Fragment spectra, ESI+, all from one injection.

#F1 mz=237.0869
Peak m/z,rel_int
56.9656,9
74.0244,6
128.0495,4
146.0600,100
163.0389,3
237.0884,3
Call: C11H13N2O4+; most likely C11H12N2O4 as [M+H]+. No structure assigned. Collision energy 27.5.
Assigned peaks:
  237.0884: precursor
  146.0600: C9H8NO+ loss of C2H5NO3
  74.0244: C2H4NO2+ loss of C9H9NO2
Chance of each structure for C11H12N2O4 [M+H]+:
  3-(3-hydroxy-2-oxo-2,3-dihydro-1H-indol-3-yl)-alanine, NC(CC1(O)C(=O)Nc2ccccc21)C(=O)O 40%
  none of these 60%

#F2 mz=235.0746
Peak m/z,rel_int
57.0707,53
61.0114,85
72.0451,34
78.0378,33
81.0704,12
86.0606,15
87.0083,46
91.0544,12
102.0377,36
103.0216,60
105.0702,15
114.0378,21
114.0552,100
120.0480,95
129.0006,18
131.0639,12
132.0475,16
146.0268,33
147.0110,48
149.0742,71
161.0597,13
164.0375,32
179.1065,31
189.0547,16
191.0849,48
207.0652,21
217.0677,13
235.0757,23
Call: C8H15N2O4S+; most likely C8H14N2O4S as [M+H]+. No structure assigned. Collision energy 27.5.
Assigned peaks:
  235.0757: precursor
  191.0849: C7H15N2O2S+ loss of CO2
  164.0375: C5H10NO3S+ loss of C3H5NO
  149.0742: C5H13N2OS+ loss of C3H2O3
  147.0110: C5H7O3S+ loss of C3H8N2O
  146.0268: C5H8NO2S+ loss of C3H7NO2
  132.0475: C5H10NOS+ loss of C3H5NO3
  131.0639: C5H11N2S+ loss of C3H4O4
  129.0006: C5H5O2S+ loss of C3H10N2O2
  120.0480: C4H10NOS+ loss of C4H5NO3
  114.0552: C5H8NO2+ loss of C3H7NO2S
  114.0378: C5H8NS+ loss of C3H7NO4
  105.0702: C8H9+ loss of H6N2O4S
  103.0216: C4H7OS+ loss of C4H8N2O3
  102.0377: C4H8NS+ loss of C4H7NO4
  91.0544: C7H7+ loss of CH8N2O4S
  87.0083: C3H3O3+ loss of C5H12N2OS
  86.0606: C4H8NO+ loss of C4H7NO3S
  81.0704: C6H9+ loss of C2H6N2O4S
  78.0378: C2H8NS+ loss of C6H7NO4
  72.0451: C3H6NO+ loss of C5H9NO3S
  61.0114: C2H5S+ loss of C6H10N2O4
  57.0707: C4H9+ loss of C4H6N2O4S
Chance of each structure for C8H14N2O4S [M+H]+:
  NCCC(=O)NCCSC(=O)CC(=O)O (in silico) 13%
  none of these 87%

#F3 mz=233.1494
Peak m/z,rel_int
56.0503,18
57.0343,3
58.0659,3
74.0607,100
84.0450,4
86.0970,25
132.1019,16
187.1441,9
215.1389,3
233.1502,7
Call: C10H21N2O4+; most likely C10H20N2O4 as [M+H]+. No structure assigned. Collision energy 27.5.
Assigned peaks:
  233.1502: precursor
  187.1441: C9H19N2O2+ loss of CH2O2
  132.1019: C6H14NO2+ loss of C4H7NO2
  86.0970: C5H12N+ loss of C5H9NO4
  74.0607: C3H8NO+ loss of C7H13NO3
  56.0503: C3H6N+ loss of C7H15NO4
Chance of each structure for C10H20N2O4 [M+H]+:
  Threonylleucine, CC(C)CC(NC(=O)C(N)C(C)O)C(=O)O 30%
  Thr-Ile, CCC(C)C(NC(=O)C(N)C(C)O)C(=O)O 10%
  none of these 60%

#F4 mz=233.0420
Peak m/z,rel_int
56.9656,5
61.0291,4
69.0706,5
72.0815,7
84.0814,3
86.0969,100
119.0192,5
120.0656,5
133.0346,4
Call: Unknown. Collision energy 27.5.

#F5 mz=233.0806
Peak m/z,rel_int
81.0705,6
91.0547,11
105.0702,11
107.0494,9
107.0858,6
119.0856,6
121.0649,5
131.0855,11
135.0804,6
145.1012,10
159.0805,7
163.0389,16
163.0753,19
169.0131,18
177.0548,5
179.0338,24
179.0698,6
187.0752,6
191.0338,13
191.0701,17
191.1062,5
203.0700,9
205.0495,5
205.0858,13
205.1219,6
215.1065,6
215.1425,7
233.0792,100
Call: Neutral losses: CO to 205.0858, CH2O to 203.0700, C2H2O to 191.0701, C3H6 to 191.0338. Low-mass fragments fit 145.1012 C11H13+, 135.0804 C9H11O+, 131.0855 C10H11+, 121.0649 C8H9O+, 119.0856 C9H11+, 107.0858 C8H11+, 107.0494 C7H7O+, 105.0702 C8H9+, 91.0547 C7H7+. Collision energy 27.5.

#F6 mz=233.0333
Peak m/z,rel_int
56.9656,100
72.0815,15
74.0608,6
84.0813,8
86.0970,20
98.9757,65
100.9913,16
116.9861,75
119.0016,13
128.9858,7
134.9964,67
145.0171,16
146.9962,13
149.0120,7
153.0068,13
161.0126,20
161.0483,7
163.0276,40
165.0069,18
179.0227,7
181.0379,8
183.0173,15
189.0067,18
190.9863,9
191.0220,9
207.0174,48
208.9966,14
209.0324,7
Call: Probably not a sample metabolite as such: calcium adduct ion, CaC7H13O6+. Collision energy 27.5.

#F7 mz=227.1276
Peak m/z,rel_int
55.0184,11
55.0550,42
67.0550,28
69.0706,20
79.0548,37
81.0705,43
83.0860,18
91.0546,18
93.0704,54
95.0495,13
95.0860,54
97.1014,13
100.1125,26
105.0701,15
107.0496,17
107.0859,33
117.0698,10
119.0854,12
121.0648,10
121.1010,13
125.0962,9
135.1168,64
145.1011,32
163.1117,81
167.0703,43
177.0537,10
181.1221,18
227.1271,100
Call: C12H19O4+; most likely C12H18O4 as [M+H]+. No structure assigned. Collision energy 27.5.
Assigned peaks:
  227.1271: precursor
  181.1221: C11H17O2+ loss of CH2O2
  167.0703: C9H11O3+ loss of C3H8O
  163.1117: C11H15O+ loss of CH2O2 + H2O
  145.1011: C11H13+ loss of CH6O4
  135.1168: C10H15+ loss of C2H4O4
  125.0962: C8H13O+ loss of C4H6O3
  121.1010: C9H13+ loss of C3H6O4
  121.0648: C8H9O+ loss of C4H10O3
  119.0854: C9H11+ loss of C3H8O4
  117.0698: C9H9+ loss of C3H10O4
  107.0859: C8H11+ loss of C4H8O4
  107.0496: C7H7O+ loss of C5H12O3
  105.0701: C8H9+ loss of C4H10O4
  97.1014: C7H13+ loss of C5H6O4
  95.0860: C7H11+ loss of C5H8O4
  95.0495: C6H7O+ loss of C6H12O3
  93.0704: C7H9+ loss of C5H10O4
  91.0546: C7H7+ loss of C5H12O4
  83.0860: C6H11+ loss of C6H8O4
  81.0705: C6H9+ loss of C6H10O4
  79.0548: C6H7+ loss of C6H12O4
  69.0706: C5H9+ loss of C7H10O4
  67.0550: C5H7+ loss of C7H12O4
  55.0550: C4H7+ loss of C8H12O4
  55.0184: C3H3O+ loss of C9H16O3

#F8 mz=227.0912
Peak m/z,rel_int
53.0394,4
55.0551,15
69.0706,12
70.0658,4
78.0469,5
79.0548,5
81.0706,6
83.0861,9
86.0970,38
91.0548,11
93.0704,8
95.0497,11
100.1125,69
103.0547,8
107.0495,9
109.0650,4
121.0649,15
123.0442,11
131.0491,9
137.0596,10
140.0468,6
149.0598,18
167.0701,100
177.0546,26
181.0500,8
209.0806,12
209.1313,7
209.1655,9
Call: Neutral losses: H2O to 209.0806, C2H4O2 to 167.0701, C5H8O4 to 95.0497. Low-mass fragments fit 123.0442 C7H7O2+, 121.0649 C8H9O+, 107.0495 C7H7O+, 103.0547 C8H7+, 95.0497 C6H7O+, 93.0704 C7H9+, 91.0548 C7H7+, 79.0548 C6H7+. Collision energy 27.5.

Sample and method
Study organism: Cyperus rotundus
MS platform: Q Exactive
Study: Reference metabolome of Cyperus rotundus, several tissues, redundant spectra removed
